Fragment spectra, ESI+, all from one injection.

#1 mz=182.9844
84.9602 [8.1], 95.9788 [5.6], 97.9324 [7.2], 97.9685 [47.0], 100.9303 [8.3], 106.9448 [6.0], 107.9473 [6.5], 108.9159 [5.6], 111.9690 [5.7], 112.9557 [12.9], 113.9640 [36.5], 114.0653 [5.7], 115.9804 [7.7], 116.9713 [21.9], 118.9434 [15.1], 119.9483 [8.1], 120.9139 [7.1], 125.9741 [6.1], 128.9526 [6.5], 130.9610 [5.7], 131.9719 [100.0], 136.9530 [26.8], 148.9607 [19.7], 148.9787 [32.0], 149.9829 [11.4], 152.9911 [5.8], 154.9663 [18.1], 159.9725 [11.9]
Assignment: Likely inorganic or metal-containing ion. Estimated probability 0.80. RT 12.5 min.

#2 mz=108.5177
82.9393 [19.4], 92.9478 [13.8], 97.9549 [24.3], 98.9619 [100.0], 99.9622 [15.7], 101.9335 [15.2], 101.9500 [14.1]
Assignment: Likely inorganic or metal-containing ion. Estimated probability 0.80. RT 12.2 min.

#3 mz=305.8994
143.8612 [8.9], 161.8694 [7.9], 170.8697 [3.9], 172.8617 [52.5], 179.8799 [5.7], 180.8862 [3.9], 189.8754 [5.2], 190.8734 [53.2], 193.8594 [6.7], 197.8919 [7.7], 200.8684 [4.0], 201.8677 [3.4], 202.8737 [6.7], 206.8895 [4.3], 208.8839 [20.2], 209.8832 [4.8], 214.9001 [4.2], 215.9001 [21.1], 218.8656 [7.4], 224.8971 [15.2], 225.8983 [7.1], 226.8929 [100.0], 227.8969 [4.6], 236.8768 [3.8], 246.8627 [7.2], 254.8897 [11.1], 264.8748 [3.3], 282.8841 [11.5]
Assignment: Likely inorganic or metal-containing ion. Estimated probability 0.80. RT 12.4 min.

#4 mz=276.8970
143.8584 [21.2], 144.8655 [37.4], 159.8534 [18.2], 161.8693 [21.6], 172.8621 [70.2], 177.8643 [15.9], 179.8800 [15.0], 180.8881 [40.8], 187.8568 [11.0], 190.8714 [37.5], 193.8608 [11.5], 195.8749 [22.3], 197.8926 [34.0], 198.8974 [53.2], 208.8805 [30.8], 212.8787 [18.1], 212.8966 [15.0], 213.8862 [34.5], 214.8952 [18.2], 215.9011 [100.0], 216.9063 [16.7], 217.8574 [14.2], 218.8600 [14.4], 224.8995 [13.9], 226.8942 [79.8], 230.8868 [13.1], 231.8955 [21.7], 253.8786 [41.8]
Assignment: Likely inorganic or metal-containing ion. Estimated probability 0.80. RT 12.4 min.

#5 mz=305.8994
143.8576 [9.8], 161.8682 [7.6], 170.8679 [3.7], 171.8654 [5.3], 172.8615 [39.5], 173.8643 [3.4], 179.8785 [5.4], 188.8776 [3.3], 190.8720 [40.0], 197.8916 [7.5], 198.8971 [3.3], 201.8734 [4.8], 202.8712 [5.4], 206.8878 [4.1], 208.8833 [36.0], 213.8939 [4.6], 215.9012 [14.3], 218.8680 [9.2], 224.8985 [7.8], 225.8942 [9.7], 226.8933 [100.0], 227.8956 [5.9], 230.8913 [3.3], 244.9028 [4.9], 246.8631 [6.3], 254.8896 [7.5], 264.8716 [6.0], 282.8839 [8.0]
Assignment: Likely inorganic or metal-containing ion. Estimated probability 0.80. RT 12.4 min.

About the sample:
Organism or sample type: Homo sapiens
Instrument: maXis
Study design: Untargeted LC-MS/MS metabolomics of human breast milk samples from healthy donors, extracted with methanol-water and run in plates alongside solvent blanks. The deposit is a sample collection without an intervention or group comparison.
Extract: methanol-water (4:1)
Material: breast milk
Clinical group: healthy
Method: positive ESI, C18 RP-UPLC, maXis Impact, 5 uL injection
Tags: breast milk, GNPS, SEED CMI
